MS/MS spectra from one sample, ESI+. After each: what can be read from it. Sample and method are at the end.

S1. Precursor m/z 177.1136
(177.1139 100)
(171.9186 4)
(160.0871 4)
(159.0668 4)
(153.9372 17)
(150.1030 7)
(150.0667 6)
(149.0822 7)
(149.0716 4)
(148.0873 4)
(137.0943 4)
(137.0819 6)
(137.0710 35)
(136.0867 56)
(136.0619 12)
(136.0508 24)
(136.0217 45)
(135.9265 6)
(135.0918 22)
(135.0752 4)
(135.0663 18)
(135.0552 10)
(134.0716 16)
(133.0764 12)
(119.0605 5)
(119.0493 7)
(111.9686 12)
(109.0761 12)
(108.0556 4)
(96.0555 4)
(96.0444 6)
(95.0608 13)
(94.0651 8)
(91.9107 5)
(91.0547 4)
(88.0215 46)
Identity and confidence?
Tentative composition C9H13N4+. A better scan would help confirm this. Elutes at 556 s.

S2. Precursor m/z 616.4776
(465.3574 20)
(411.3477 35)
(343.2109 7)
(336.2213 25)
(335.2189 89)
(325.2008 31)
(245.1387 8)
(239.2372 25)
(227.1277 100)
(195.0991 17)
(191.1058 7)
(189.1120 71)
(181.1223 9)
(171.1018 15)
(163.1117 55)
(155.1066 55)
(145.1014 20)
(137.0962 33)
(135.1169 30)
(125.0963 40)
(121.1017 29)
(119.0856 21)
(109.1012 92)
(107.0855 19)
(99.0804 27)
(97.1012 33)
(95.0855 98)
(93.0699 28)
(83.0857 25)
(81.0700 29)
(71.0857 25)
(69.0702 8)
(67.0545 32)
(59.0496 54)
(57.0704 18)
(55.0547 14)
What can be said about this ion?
Tentative composition C34H66NO8+. Elutes at 548 s.
Peak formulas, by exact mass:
- 411.3477 C25H47O4+
- 343.2109 C18H31O6+
- 325.2008 C18H29O5+
- 245.1387 C12H21O5+
- 239.2372 C16H31O+
- 227.1277 C12H19O4+
- 191.1058 C12H15O2+
- 189.1120 C9H17O4+
- 181.1223 C11H17O2+
- 171.1018 C9H15O3+
- 163.1117 C11H15O+
- 155.1066 C9H15O2+
- 145.1014 C11H13+
- 137.0962 C9H13O+
- 135.1169 C10H15+
- 125.0963 C8H13O+
- 121.1017 C9H13+
- 119.0856 C9H11+
- 109.1012 C8H13+
- 107.0855 C8H11+
- 99.0804 C6H11O+
- 97.1012 C7H13+
- 95.0855 C7H11+
- 93.0699 C7H9+
- 83.0857 C6H11+
- 81.0700 C6H9+
- 71.0857 C5H11+
- 69.0702 C5H9+
- 67.0545 C5H7+
- 59.0496 C3H7O+
- 57.0704 C4H9+
- 55.0547 C4H7+

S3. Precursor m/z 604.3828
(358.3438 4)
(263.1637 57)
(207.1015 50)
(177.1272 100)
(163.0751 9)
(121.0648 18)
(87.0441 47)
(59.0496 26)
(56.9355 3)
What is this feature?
[M+NH4]+ of C34H50O8, probably Cc1cc(CCC(=O)OCCOCCOCCOC(=O)CCc2cc(C)c(O)c(C(C)(C)C)c2)cc(C(C)(C)C)c1O. Estimated probability 0.84. Elutes at 552 s.
Candidates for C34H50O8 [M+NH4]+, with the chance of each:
- Cc1cc(CCC(=O)OCCOCCOCCOC(=O)CCc2cc(C)c(O)c(C(C)(C)C)c2)cc(C(C)(C)C)c1O 84%
- none of these 16%
Peak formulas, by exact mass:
- 263.1637 C16H23O3+ (*CCOC(=O)CCc1cc(C)c(O)c(C(C)(C)C)c1)
- 207.1015 C12H15O3+
- 177.1272 C12H17O+ (*Cc1cc(C)c(O)c(C(C)(C)C)c1)
- 163.0751 C10H11O2+
- 121.0648 C8H9O+
- 87.0441 C4H7O2+
- 59.0496 C3H7O+

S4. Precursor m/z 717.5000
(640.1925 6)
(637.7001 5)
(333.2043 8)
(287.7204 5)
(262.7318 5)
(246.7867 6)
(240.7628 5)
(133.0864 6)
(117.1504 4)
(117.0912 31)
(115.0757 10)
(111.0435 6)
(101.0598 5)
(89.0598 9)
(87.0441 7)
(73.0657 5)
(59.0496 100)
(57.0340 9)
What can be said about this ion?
Formula candidates: C35H73O14+ 0.45. Fragments with one fitting formula: 133.0864 C6H13O3+, 117.0912 C6H13O2+, 115.0757 C6H11O2+, 89.0598 C4H9O2+, 87.0441 C4H7O2+, 59.0496 C3H7O+, 57.0340 C3H5O+. Elutes at 550 s.

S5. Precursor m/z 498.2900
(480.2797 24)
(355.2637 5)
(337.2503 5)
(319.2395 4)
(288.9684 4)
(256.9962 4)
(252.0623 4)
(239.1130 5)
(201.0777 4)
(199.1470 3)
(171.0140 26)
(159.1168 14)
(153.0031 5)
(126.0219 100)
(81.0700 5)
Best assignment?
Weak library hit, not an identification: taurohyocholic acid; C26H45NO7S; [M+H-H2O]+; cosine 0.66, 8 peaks. Losses from the precursor: H2O to 480.2797. Fragments with one fitting formula: 159.1168 C12H15+. Elutes at 548 s.

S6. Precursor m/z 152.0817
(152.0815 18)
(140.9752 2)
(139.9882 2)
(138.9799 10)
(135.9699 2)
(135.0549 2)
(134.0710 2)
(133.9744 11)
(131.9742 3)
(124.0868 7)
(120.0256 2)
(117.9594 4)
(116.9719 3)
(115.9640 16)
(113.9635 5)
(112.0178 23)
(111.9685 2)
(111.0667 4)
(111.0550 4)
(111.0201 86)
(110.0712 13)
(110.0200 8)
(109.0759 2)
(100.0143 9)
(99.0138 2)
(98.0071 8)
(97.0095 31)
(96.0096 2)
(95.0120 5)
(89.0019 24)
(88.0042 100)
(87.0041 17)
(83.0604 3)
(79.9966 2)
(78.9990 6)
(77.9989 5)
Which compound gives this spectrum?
Tentative composition C7H10N3O+. A better scan would help confirm this. Much of the strong signal is not assigned to this ion. Elutes at 549 s.

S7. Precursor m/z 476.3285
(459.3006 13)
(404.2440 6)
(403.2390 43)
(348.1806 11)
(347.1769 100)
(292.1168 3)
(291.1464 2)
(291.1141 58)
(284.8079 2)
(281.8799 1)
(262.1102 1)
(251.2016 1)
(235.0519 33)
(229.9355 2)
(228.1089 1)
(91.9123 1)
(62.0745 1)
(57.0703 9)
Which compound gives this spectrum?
[M+NH4]+ of C28H43O3P; best candidate, uncertain: bis(2,4-ditert-butylphenyl) hydrogen phosphite, CC(C)(C)c1ccc(OP(O)Oc2ccc(C(C)(C)C)cc2C(C)(C)C)c(C(C)(C)C)c1. Estimated probability 0.59. Elutes at 550 s.
Candidates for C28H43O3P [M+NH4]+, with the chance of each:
- bis(2,4-ditert-butylphenyl) hydrogen phosphite, CC(C)(C)c1ccc(OP(O)Oc2ccc(C(C)(C)C)cc2C(C)(C)C)c(C(C)(C)C)c1 59%
- none of these 41%
Peak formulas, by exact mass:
- 403.2390 C24H36O3P+ (loss of C4H11N)
- 347.1769 C20H28O3P+
- 291.1141 C16H20O3P+
- 235.0519 C12H12O3P+
- 57.0703 C4H9+

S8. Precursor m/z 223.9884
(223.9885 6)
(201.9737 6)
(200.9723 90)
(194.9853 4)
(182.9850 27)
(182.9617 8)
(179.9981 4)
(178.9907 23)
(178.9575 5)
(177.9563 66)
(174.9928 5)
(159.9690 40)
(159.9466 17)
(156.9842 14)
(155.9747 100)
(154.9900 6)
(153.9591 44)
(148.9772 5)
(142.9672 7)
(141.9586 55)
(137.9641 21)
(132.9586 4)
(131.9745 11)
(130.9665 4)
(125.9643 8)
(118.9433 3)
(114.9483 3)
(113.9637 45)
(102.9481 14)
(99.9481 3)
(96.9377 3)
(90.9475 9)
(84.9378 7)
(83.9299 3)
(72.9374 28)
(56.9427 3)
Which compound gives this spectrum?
Reads as inorganic or metal-containing ion. Estimated probability 0.80. Elutes at 555 s.

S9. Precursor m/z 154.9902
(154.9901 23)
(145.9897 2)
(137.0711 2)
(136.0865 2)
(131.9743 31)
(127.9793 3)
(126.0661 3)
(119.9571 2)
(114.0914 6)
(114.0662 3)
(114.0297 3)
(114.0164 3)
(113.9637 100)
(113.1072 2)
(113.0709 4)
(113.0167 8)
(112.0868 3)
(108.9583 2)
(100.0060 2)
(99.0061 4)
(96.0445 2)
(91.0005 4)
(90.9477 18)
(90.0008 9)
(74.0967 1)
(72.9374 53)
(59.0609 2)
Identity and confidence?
Reads as inorganic or metal-containing ion. Estimated probability 0.80. Elutes at 554 s.

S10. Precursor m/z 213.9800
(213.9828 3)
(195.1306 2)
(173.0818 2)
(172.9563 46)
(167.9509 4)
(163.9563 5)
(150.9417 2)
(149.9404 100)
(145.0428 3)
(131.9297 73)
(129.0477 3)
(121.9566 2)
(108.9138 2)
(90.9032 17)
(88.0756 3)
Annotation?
Reads as inorganic or metal-containing ion. Estimated probability 0.80. Elutes at 551 s.

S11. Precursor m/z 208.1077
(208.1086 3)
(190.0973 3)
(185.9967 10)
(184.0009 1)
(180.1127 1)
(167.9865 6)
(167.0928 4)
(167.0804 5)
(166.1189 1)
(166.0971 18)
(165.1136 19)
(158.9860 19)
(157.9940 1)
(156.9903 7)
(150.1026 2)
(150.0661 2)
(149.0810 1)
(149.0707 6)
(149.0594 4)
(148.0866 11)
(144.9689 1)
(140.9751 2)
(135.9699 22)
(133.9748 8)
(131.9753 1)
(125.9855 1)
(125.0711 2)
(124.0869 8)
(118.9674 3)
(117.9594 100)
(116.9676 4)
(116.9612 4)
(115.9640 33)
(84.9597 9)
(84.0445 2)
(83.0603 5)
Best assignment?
Tentative composition C10H14N3O2+. Another ion of the same compound would help confirm this. Much of the strong signal is not assigned to this ion. Elutes at 554 s.

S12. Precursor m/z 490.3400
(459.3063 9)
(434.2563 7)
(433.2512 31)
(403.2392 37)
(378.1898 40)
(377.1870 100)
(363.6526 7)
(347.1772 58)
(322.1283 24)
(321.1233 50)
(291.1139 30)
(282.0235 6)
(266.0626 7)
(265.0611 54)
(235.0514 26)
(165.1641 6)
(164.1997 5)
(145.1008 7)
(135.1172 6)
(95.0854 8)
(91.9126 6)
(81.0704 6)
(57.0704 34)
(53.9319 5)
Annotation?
Fragments with one fitting formula: 165.1641 C12H21+, 145.1008 C11H13+, 135.1172 C10H15+, 95.0854 C7H11+, 81.0704 C6H9+, 57.0704 C4H9+. Elutes at 551 s.

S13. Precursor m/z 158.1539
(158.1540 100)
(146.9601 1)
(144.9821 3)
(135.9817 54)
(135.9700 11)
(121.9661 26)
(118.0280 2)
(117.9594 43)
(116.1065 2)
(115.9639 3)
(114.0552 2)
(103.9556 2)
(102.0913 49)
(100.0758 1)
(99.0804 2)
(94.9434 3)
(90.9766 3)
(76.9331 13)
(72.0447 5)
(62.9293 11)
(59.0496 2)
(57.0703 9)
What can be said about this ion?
Likely formula C9H19NO ([M+H]+, ion C9H20NO+). Elutes at 552 s.

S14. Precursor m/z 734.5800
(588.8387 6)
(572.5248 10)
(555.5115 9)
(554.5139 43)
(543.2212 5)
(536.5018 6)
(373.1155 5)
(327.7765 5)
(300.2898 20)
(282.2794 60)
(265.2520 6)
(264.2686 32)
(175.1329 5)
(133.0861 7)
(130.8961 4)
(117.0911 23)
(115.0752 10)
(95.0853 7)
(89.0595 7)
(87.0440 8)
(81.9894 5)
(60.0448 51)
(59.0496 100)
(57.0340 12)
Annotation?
Likely formula C40H79NO10 ([M+H]+, ion C40H80NO10+). A better scan would help confirm this. Estimated probability 0.82. Elutes at 555 s.
Peak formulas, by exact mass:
- 572.5248 C34H70NO5+
- 554.5139 C34H68NO4+
- 300.2898 C18H38NO2+
- 282.2794 C18H36NO+
- 265.2520 C18H33O+
- 264.2686 C18H34N+
- 175.1329 C9H19O3+
- 117.0911 C6H13O2+
- 115.0752 C6H11O2+
- 95.0853 C7H11+
- 87.0440 C4H7O2+
- 60.0448 C2H6NO+
- 59.0496 C3H7O+
- 57.0340 C3H5O+

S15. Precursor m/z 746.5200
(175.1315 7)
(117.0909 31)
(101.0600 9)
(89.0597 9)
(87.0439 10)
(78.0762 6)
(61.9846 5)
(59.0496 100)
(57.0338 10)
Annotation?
Formula candidates: C43H72NO9+ 0.83. Top candidate: [M+H]+ of C43H71NO9. If C43H72NO9+: fragment formulas: 117.0909 C6H13O2+, 101.0600 C5H9O2+, 87.0439 C4H7O2+, 59.0496 C3H7O+, 57.0338 C3H5O+. Elutes at 553 s.

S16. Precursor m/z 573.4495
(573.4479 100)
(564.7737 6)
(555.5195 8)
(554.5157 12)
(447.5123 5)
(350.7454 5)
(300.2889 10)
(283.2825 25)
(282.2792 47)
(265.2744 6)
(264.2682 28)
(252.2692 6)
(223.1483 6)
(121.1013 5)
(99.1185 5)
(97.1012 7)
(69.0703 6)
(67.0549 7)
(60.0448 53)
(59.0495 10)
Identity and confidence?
Tentative composition C34H62NaO5+. A better scan would help confirm this. Much of the strong signal is not assigned to this ion. Elutes at 555 s.

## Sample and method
Organism: Mus musculus
Instrument: Q Exactive
Study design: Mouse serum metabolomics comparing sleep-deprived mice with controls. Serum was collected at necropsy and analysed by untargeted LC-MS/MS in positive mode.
Health: healthy
Material: serum
Extract: methanol-water (4:1)
Method: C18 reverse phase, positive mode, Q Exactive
Treatment: control (no sleep deprivation)
Strain: C57BL/6N
Project: ONR Primary - plasma
Repository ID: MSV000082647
